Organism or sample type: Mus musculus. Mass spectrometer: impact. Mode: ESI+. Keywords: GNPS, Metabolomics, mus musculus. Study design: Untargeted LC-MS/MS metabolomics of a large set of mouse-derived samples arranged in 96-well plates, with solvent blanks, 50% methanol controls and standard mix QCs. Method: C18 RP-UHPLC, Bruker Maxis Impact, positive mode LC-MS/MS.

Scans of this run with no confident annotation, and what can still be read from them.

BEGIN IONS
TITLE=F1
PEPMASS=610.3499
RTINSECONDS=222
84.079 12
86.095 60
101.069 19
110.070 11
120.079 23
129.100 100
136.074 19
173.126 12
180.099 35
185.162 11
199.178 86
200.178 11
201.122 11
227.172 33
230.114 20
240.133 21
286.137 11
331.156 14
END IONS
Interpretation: Small ions: 101.069 C4H9N2O+, 86.095 C5H12N+, 84.079 C5H10N+. Commonly read as 86.095 (leucine or isoleucine immonium), though other structures fit.

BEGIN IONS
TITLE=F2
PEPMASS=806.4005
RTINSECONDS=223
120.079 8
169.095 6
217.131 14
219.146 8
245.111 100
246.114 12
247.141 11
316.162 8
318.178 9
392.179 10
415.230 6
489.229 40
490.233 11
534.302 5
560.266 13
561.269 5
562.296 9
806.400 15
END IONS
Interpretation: Ion C41H56N7O10+, likely [M+H]+ of C41H55N7O10; structure open. A better scan would help confirm this. Estimated probability 0.70.
Chance of each structure for C41H55N7O10 [M+H]+: 37% CC(NC(=O)C(NC(=O)C(N)Cc1ccccc1)C(C)C)C(=O)N1CCCC1C(=O)NC(Cc1ccccc1)C(=O)N1CCCC1C(=O)NC(CCC(=O)O)C(=O)O; 63% other

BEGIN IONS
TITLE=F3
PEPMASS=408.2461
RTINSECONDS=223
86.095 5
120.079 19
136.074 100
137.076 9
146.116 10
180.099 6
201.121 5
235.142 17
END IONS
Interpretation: Ion formula probably C21H34N3O5+. This spectrum alone may not be enough to confirm it. Estimated probability 0.66.
Peak assignments: 235.142 C13H19N2O2+; 201.121 C9H17N2O3+; 146.116 C7H16NO2+; 136.074 C8H10NO+; 86.095 C5H12N+

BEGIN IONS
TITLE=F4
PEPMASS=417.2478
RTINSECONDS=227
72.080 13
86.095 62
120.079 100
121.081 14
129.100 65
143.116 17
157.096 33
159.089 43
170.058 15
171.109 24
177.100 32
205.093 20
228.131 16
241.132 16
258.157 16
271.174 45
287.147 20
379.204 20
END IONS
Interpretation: Tentatively CCC(C)C(NC(=O)C(NC(=O)C(N)Cc1c[nH]c2ccccc12)C(C)C)C(=O)O or a related isomer (C22H32N4O4, [M+H]+). A better scan would help confirm this. Estimated probability 0.52.
Chance of each structure for C22H32N4O4 [M+H]+: 33% CCC(C)C(NC(=O)C(NC(=O)C(N)Cc1c[nH]c2ccccc12)C(C)C)C(=O)O; 15% CC(C)CC(NC(=O)C(NC(=O)C(N)Cc1c[nH]c2ccccc12)C(C)C)C(=O)O; 52% other
Peak assignments: 287.147 C15H19N4O2+; 271.174 C12H23N4O3+; 258.157 C15H20N3O+; 241.132 C15H17N2O+; 228.131 C10H18N3O3+; 205.093 C6H13N4O4+; 177.100 C10H13N2O+; 157.096 C7H13N2O2+; 143.116 C7H15N2O+; 86.095 C5H12N+; 72.080 C4H10N+

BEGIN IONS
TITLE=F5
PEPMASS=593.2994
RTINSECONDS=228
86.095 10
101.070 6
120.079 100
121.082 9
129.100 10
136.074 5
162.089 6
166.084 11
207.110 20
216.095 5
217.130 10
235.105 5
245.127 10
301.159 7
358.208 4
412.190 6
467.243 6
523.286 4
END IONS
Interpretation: Small ions: 101.070 C4H9N2O+, 86.095 C5H12N+.

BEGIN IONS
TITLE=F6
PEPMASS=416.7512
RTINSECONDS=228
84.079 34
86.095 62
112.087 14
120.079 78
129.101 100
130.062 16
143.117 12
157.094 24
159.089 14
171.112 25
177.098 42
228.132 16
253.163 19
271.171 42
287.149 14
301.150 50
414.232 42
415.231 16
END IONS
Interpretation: Small ions: 86.095 C5H12N+, 84.079 C5H10N+. Commonly read as 86.095 (leucine or isoleucine immonium), 84.079 (lysine or pipecolate immonium), though other structures fit.

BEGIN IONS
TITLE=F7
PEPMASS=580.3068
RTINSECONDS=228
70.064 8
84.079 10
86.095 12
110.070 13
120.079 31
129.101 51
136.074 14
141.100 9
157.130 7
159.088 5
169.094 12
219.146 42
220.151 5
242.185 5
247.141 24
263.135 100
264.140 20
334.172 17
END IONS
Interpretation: Small ions: 86.095 C5H12N+, 84.079 C5H10N+, 70.064 C4H8N+.

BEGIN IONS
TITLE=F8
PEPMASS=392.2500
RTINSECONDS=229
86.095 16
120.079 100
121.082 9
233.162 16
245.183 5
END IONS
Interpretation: Ion C21H34N3O4+, likely [M+H]+ of C21H33N3O4; structure open. A better scan would help confirm this. Estimated probability 0.79.
Chance of each structure for C21H33N3O4 [M+H]+: 5% Phe-Ile-Ile, CCC(C)C(NC(=O)C(NC(=O)C(N)Cc1ccccc1)C(C)CC)C(=O)O; 3% Phe-Leu-Ile, CCC(C)C(NC(=O)C(CC(C)C)NC(=O)C(N)Cc1ccccc1)C(=O)O; 3% Ile-Phe-Ile, CCC(C)C(N)C(=O)NC(Cc1ccccc1)C(=O)NC(C(=O)O)C(C)CC; 89% other
Peak assignments: 245.183 C12H25N2O3+; 86.095 C5H12N+

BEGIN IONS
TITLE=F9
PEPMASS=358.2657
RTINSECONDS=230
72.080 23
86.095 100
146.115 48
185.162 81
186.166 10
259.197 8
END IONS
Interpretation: Small ions: 86.095 C5H12N+, 72.080 C4H10N+. Commonly read as 86.095 (leucine or isoleucine immonium), though other structures fit.

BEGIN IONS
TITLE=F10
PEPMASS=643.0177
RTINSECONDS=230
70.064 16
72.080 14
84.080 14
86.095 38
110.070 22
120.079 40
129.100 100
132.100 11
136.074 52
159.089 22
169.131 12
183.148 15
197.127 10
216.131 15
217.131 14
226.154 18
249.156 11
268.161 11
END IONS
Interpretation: Small ions: 86.095 C5H12N+, 84.080 C5H10N+, 72.080 C4H10N+, 70.064 C4H8N+. Commonly read as 86.095 (leucine or isoleucine immonium), 70.064 (proline immonium), though other structures fit.

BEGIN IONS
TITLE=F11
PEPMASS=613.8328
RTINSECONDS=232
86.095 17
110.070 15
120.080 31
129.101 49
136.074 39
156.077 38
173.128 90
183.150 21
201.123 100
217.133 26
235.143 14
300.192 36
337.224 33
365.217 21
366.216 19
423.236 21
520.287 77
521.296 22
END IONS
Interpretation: Small ions: 86.095 C5H12N+. Commonly read as 86.095 (leucine or isoleucine immonium), though other structures fit.

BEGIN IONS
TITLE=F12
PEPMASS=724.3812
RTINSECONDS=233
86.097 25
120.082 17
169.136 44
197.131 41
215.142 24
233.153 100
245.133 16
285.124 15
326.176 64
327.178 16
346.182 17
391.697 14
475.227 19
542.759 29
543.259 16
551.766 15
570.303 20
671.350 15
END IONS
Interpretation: Small ions: 86.097 C5H12N+. Commonly read as 86.097 (leucine or isoleucine immonium), though other structures fit.

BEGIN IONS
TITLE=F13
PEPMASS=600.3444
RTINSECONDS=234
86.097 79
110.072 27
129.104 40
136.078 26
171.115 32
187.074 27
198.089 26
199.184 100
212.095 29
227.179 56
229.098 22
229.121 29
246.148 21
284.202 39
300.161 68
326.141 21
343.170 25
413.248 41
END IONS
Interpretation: Small ions: 86.097 C5H12N+.

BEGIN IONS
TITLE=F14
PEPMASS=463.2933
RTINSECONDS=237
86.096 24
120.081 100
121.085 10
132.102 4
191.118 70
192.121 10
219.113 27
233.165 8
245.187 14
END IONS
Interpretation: Composition C24H39N4O5+; not identified further. A better scan would help confirm this. Estimated probability 0.96.
Peak assignments: 233.165 C14H21N2O+; 219.113 C12H15N2O2+; 191.118 C11H15N2O+; 132.102 C6H14NO2+; 86.096 C5H12N+

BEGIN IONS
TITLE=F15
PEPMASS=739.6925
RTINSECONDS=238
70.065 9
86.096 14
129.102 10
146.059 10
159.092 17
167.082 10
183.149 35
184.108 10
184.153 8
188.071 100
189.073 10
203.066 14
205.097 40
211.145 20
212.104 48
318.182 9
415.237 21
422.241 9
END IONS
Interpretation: Small ions: 86.096 C5H12N+, 70.065 C4H8N+.
